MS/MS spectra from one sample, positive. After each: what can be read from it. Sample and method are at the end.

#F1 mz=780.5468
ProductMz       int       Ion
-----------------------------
 309.2782       999 C20H37O2+
  89.0597       116 C4H9O2+
 310.2816       113
 133.0858        65 C6H13O3+
  99.0440        64 C5H7O2+
  87.0441        52 C4H7O2+
 111.0439        37
 155.0701        31
  69.0702        27
  83.0857        25
  69.0338        25
  81.0700        21
  83.0492        21
Result: C40H78NO13+; most likely C40H74O13 as [M+NH4]+. No structure assigned. Elutes at 8.7 min.

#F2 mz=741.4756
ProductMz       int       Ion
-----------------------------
 309.2784       999 C20H37O2+
 310.2820       316
  89.0598       278 C4H9O2+
 133.0858       240 C6H13O3+
 741.4763        70 C38H70NaO12+ (precursor)
  81.0699        25
  97.1009        25
 475.7288        22
 338.0743        21
 239.2110        21
 238.0282        21
 276.7329        21
Result: C38H70NaO12+; most likely C38H70O12 as [M+Na]+. No structure assigned. This ion alone may not settle the call. Elutes at 8.7 min.

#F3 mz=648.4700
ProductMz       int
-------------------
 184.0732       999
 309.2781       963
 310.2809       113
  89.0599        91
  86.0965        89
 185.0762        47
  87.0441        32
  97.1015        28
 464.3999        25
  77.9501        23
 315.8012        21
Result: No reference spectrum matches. No confident formula. Fragments with one fitting formula: 89.0599 C4H9O2+, 86.0965 C5H12N+. Elutes at 8.8 min.

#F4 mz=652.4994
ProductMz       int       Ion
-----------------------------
 309.2783       999 C20H37O2+
  89.0597       133
 310.2817       105
 133.0859        71
Result: [M+NH4]+ of C34H66O10; a weak lead is CCCCCCCCC=CCCCCCCCC(=O)OCCOCCOCCOCCOCCOCCOCCOCCO or something close to it. Likely class: Fatty Acyls. Elutes at 8.8 min.
Chance of each structure for C34H66O10 [M+NH4]+: CCCCCCCCC=CCCCCCCCC(=O)OCCOCCOCCOCCOCCOCCOCCOCCO: 0.59; not listed: 0.41

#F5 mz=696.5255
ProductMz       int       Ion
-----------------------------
 309.2782       999 C20H37O2+
  89.0597       189 C4H9O2+
 310.2816       117
 133.0857       105 C6H13O3+
  95.0854        35
  69.0701        31
  83.0855        30
  81.0700        25
 177.1112        24
Result: [M+NH4]+ of C36H70O11; a weak lead is CCCCCCCCC=CCCCCCCCC(=O)OCCOCCOCCOCCOCCOCCOCCOCCOCCO or something close to it. Elutes at 8.8 min.
Chance of each structure for C36H70O11 [M+NH4]+: CCCCCCCCC=CCCCCCCCC(=O)OCCOCCOCCOCCOCCOCCOCCOCCOCCO: 0.65; not listed: 0.35

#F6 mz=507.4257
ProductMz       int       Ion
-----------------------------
  89.0597       999
  57.0703       386   C4H9+
  71.0857       364  C5H11+
 297.2776       303
  85.1012       257  C6H13+
 172.1660        70
 130.0405        65
  71.0892        60
Result: [M+H]+ of C28H58O7; a weak lead is CCCCCCCCCCCCOCCOCCOCCOCCOCCOCCOCCCC or something close to it. Elutes at 8.9 min.
Chance of each structure for C28H58O7 [M+H]+: CCCCCCCCCCCCOCCOCCOCCOCCOCCOCCOCCCC: 0.52; CCCCCCCCCCCCCCCCOCCOCCOCCOCCOCCOCCO: 0.15; not listed: 0.33

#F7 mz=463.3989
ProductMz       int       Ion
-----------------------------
  57.0703       999   C4H9+
  71.0858       895  C5H11+
  85.1011       836  C6H13+
  59.0495       649  C3H7O+
  87.0804       428 C5H11O+
 103.0753       297 C5H11O2+
  69.0701       255   C5H9+
 271.2628       118 C17H35O2+
 111.1173       112  C8H15+
  80.9479       103
  97.1007        69  C7H13+
 386.7634        69
 152.8246        60
Result: Tentative composition C26H55O6+. Elutes at 9.0 min.
Chance of each structure for C26H54O6 [M+H]+: CCCCCCCCCCCCCOCC(C)OCC(C)OCC(C)OCCOCCO: 0.40; not listed: 0.60

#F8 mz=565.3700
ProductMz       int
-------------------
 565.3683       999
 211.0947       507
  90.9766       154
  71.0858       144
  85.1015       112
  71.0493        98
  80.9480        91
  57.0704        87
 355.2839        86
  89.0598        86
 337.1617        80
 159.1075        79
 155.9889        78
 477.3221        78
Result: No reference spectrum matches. No confident formula. Fragments with one fitting formula: 89.0598 C4H9O2+, 85.1015 C6H13+, 71.0858 C5H11+, 71.0493 C4H7O+, 57.0704 C4H9+. Often a marker: 89.0598 (polyethylene glycol unit); isomers are possible. Elutes at 9.2 min.

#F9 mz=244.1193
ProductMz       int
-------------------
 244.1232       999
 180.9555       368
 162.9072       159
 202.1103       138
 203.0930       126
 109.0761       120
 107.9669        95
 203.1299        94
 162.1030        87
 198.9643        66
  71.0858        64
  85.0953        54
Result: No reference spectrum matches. No confident formula. Fragments with one fitting formula: 109.0761 C6H9N2+, 71.0858 C5H11+. Elutes at 9.2 min.

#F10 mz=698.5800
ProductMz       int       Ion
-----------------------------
  89.0597       999
  71.0858       384  C5H11+
  57.0703       375   C4H9+
  85.1012       287  C6H13+
  59.0496       245  C3H7O+
 131.1066       200 C7H15O2+
 257.2471       155 C16H33O2+
 315.2883       132 C19H39O3+
  87.0440        99 C4H7O2+
  73.0649        66  C4H9O+
 117.0910        59 C6H13O2+
  97.1011        33
 147.1016        26
  69.0703        23
Result: [M+NH4]+ of C37H76O10; a weak lead is CCCCCCCCCCCCCCOCC(C)OCC(C)OCC(C)OCC(C)OCC(C)OCCOCCOCCOCCO or something close to it. Elutes at 9.4 min.

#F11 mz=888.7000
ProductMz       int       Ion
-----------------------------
  89.0597       999 C4H9O2+
  57.0703       991   C4H9+
  71.0858       899  C5H11+
  85.1013       670  C6H13+
 117.0908       410 C6H13O2+
  59.0495       303  C3H7O+
 133.0856       123 C6H13O3+
 427.6862        96
 408.7751        81
  69.0700        77   C5H9+
 228.9218        76
  73.0648        74  C4H9O+
  99.1165        73  C7H15+
 211.0749        69 C14H11O2+
Result: C46H98NO14+; most likely C46H94O14 as [M+NH4]+. No structure assigned. Likely class: Organooxygen compounds. Elutes at 9.4 min.

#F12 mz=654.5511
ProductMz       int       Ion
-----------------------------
  71.0858       999  C5H11+
  57.0703       904   C4H9+
  59.0496       676  C3H7O+
  85.1012       657  C6H13+
 271.2627       499 C17H35O2+
 103.0753       436 C5H11O2+
  87.0804       365 C5H11O+
 329.3040       232 C20H41O3+
  69.0702       193   C5H9+
  97.1012       193  C7H13+
 111.1167       160  C8H15+
 117.0909       155 C6H13O2+
  83.0856       131  C6H11+
  99.1166       127  C7H15+
Result: [M+NH4]+ of C35H72O9; a weak lead is CCCCCCCCCCCCCCOCC(C)OCC(C)OCC(C)OCC(C)OCC(C)OCCOCCOCCO or something close to it. Elutes at 9.5 min.
Chance of each structure for C35H72O9 [M+NH4]+: CCCCCCCCCCCCCCOCC(C)OCC(C)OCC(C)OCC(C)OCC(C)OCCOCCOCCO: 0.33; CCCCCCCCCCCCCCCOCC(C)OCC(C)OCC(C)OCC(C)OCCOCCOCCOCCO: 0.10; CCCCCCCCCCCCCOCC(C)OCC(C)OCC(C)OCC(C)OCC(C)OCC(C)OCCOCCO: 0.07; not listed: 0.50

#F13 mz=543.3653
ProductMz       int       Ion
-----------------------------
 543.3642       999 C31H52NaO6+ (precursor)
 243.1586       306 C13H23O4+
  99.0802       272 C6H11O+
  71.0492       139  C4H7O+
  71.0857       101  C5H11+
 455.3123        95 C27H44NaO4+ (loss of C4H8O2)
 265.1399        86 C13H22NaO4+
 427.2815        70 C25H40NaO4+
  74.9448        60
 234.9351        60
  93.0700        58   C7H9+
  90.9767        57
  81.0699        54   C6H9+
  75.9520        52
Result: Tentative composition C31H52NaO6+. Elutes at 9.6 min.

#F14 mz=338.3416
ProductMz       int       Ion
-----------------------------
 338.3412       999 C22H44NO+ (precursor)
  69.0701       479   C5H9+
  97.1012       478  C7H13+
  83.0855       471  C6H11+
 299.0617       355
  57.0703       350   C4H9+
  80.9479       328
  95.0856       325  C7H11+
  71.0858       282  C5H11+
 111.1168       164  C8H15+
 109.1011       163  C8H13+
 321.3145       161 C22H41O+ (loss of NH3)
 135.1169       140 C10H15+
  90.9765       130
Result: Likely the lipid FA 22:1 amide (C22H43NO, [M+H]+). Elutes at 9.7 min.

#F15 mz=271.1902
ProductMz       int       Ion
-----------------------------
  57.0704       999   C4H9+
  71.0493       650  C4H7O+
 127.1119       492 C8H15O+
 271.1899       448 C15H27O4+ (precursor)
 109.1013       112  C8H13+
 248.8481        66
 151.9665        60
  71.0857        57  C5H11+
  52.0521        41
  52.0622        41
  51.9544        40
Result: Tentative composition C15H27O4+. Elutes at 9.7 min.

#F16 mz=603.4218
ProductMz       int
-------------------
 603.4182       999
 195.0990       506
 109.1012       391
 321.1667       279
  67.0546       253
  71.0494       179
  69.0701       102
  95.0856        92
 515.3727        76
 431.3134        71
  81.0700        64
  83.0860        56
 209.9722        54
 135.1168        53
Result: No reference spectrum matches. Formula candidates: C34H60NaO7+ (score 0.13, explains 83%). Fragments with one fitting formula: 135.1168 C10H15+, 109.1012 C8H13+, 95.0856 C7H11+, 83.0860 C6H11+, 81.0700 C6H9+, 71.0494 C4H7O+, 69.0701 C5H9+, 67.0546 C5H7+. Elutes at 9.8 min.

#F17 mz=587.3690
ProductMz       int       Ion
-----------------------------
 250.1779       999
  95.0856       172  C7H11+
  57.0704       146   C4H9+
  81.0700        76   C6H9+
 109.1011        56  C8H13+
  69.0338        41  C4H5O+
 383.3165        40
  71.0857        40
 420.8180        38
  69.0701        37
  71.0495        32
Result: Tentative composition C33H56KO6+. Elutes at 9.8 min.

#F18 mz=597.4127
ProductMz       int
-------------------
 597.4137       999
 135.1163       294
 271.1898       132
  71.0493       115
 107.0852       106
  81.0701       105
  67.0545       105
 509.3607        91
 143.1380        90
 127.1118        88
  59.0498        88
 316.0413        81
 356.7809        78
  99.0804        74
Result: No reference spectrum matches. Formula candidates: C37H57O6+ (score 0.16, explains 71%); C35H58NaO6+ (score 0.10, explains 71%). Fragments with one fitting formula: 135.1163 C10H15+, 127.1118 C8H15O+, 107.0852 C8H11+, 99.0804 C6H11O+, 81.0701 C6H9+, 71.0493 C4H7O+, 67.0545 C5H7+, 59.0498 C3H7O+. Elutes at 9.9 min.

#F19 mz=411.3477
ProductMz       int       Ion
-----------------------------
  57.0704       999   C4H9+
 411.3475       488 C25H47O4+ (precursor)
  71.0859       482  C5H11+
  95.0855       417  C7H11+
 127.1119       289 C8H15O+
 109.1012       250  C8H13+
  81.0699       209   C6H9+
  85.1013       193  C6H13+
  67.0546       165   C5H7+
  83.0856        97  C6H11+
 211.2059        59 C14H27O+
  99.0805        52 C6H11O+
 111.1165        45  C8H15+
  97.1007        40  C7H13+
Result: Tentative composition C25H47O4+. Elutes at 9.9 min.

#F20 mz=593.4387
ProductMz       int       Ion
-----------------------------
 593.4364       999 C33H62NaO7+ (precursor)
  57.0704       706   C4H9+
  71.0857       356  C5H11+
 433.3279       324 C25H46NaO4+
 183.0993       315 C8H16NaO3+
  95.0855       272  C7H11+
 127.1117       158 C8H15O+
  85.1012       155  C6H13+
 411.3470       155 C25H47O4+
  81.0700       152   C6H9+
 310.3100       106
 109.1013       104  C8H13+
 365.2325        96
 243.1592        88 C13H23O4+
Result: Tentative composition C33H62NaO7+. Elutes at 9.9 min.

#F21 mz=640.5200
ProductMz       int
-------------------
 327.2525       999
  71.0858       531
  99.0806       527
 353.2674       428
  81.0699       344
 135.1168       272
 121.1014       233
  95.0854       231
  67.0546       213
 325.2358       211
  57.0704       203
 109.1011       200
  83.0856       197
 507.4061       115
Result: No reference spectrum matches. No confident formula. Fragments with one fitting formula: 135.1168 C10H15+, 121.1014 C9H13+, 109.1011 C8H13+, 99.0806 C6H11O+, 95.0854 C7H11+, 83.0856 C6H11+, 81.0699 C6H9+, 71.0858 C5H11+, 67.0546 C5H7+, 57.0704 C4H9+. Elutes at 9.9 min.

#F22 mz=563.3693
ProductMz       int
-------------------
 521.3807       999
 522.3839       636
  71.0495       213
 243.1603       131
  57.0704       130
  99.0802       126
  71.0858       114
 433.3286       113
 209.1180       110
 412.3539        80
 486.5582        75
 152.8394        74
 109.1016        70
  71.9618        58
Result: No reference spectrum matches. No confident formula. Fragments with one fitting formula: 109.1016 C8H13+, 71.0858 C5H11+, 71.0495 C4H7O+, 57.0704 C4H9+. Elutes at 10.0 min.

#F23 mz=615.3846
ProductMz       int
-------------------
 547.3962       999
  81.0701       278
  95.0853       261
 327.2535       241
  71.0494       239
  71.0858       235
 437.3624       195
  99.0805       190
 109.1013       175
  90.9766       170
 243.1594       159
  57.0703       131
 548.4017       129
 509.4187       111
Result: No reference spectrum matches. Formula candidates: C31H55N2O10+ (score 0.39, explains 87%). Fragments with one fitting formula: 109.1013 C8H13+, 99.0805 C6H11O+, 95.0853 C7H11+, 81.0701 C6H9+, 71.0858 C5H11+, 71.0494 C4H7O+, 57.0703 C4H9+. Elutes at 10.0 min.

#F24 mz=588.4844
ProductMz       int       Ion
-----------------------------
 439.3775       999 C27H51O4+
  57.0703       539   C4H9+
  71.0859       529  C5H11+
  95.0856       457  C7H11+
  81.0700       330   C6H9+
  97.0651       315  C6H9O+
 521.3854       310
 411.3472       209 C25H47O4+
 381.2998       179
 155.1431       176 C10H19O+
 109.1011       174  C8H13+
  85.1013       107  C6H13+
 285.2421       104 C17H33O3+
 127.1116        97 C8H15O+
Result: Tentative composition C33H66NO7+. Elutes at 10.0 min.

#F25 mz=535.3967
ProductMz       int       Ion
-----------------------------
 535.3956       999 C30H56NaO6+ (precursor)
  95.0856       345  C7H11+
  71.0858       236  C5H11+
  99.0803       208 C6H11O+
  57.0704       129   C4H9+
 127.1118       127 C8H15O+
  71.0494       120  C4H7O+
 109.1012       107  C8H13+
 397.3315        96 C24H45O4+
  85.1014        87  C6H13+
 271.1907        83 C15H27O4+
 447.3463        73
 311.7560        72
  67.0546        71   C5H7+
Result: Tentative composition C30H56NaO6+. Elutes at 10.0 min.

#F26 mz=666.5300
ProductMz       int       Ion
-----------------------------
 353.2685       999 C21H37O4+
 311.2939       715 C20H39O2+
  95.0855       438  C7H11+
  71.0494       364  C4H7O+
  71.0859       344  C5H11+
 109.1009       335  C8H13+
  81.0702       295   C6H9+
 121.1012       273  C9H13+
  99.0804       269 C6H11O+
 423.3103       264 C25H43O5+
 561.4508       238 C35H61O5+
 147.1169       134 C11H15+
  69.0700       127   C5H9+
  93.0698       121   C7H9+
Result: Tentative composition C39H72NO7+. Elutes at 10.0 min.
Chance of each structure for C39H68O7 [M+NH4]+: Uvaricin, CCCCCCCCCCC(OC(C)=O)C1CCC(C2CCC(C(O)CCCCCCCCCCCCC3=CC(C)OC3=O)O2)O1: 0.46; not listed: 0.54

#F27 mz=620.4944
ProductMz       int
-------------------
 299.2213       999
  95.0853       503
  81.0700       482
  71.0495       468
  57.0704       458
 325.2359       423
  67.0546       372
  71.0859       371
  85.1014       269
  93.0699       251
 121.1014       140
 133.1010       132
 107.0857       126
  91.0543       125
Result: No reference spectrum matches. Formula candidates: C34H70NO6S+ (score 0.22, explains 100%). Fragments with one fitting formula: 133.1010 C10H13+, 121.1014 C9H13+, 107.0857 C8H11+, 95.0853 C7H11+, 93.0699 C7H9+, 91.0543 C7H7+, 85.1014 C6H13+, 81.0700 C6H9+, 71.0859 C5H11+, 71.0495 C4H7O+, 67.0546 C5H7+, 57.0704 C4H9+. Elutes at 10.1 min.

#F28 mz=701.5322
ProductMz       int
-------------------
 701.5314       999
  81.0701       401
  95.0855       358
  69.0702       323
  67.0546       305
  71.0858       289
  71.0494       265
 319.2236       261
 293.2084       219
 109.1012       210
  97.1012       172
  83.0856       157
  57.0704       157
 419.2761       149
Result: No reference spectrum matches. No confident formula. Fragments with one fitting formula: 109.1012 C8H13+, 97.1012 C7H13+, 95.0855 C7H11+, 83.0856 C6H11+, 81.0701 C6H9+, 71.0858 C5H11+, 71.0494 C4H7O+, 69.0702 C5H9+, 67.0546 C5H7+, 57.0704 C4H9+. Elutes at 10.4 min.

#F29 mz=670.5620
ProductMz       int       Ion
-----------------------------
 383.3165       999 C23H43O4+
 355.2848       982 C21H39O4+
  57.0704       759   C4H9+
  95.0855       698  C7H11+
  71.0858       583  C5H11+
  81.0700       526   C6H9+
  71.0496       406  C4H7O+
  67.0546       363   C5H7+
 509.4211       342 C31H57O5+
 481.3908       340 C29H53O5+
 109.1015       334  C8H13+
  83.0856       326  C6H11+
  97.1014       323  C7H13+
  85.1012       308  C6H13+
Result: Tentative composition C39H76NO7+. Elutes at 10.4 min.

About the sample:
Source given for the study: food fermentation metagenome
Mass spectrometer: Q Exactive
Preparation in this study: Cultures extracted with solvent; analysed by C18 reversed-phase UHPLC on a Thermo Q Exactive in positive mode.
This injection: treatment: monoculture; method: C18 RP-UHPLC positive, Q Exactive
Study: cheese cultures - Jan 2018
MassIVE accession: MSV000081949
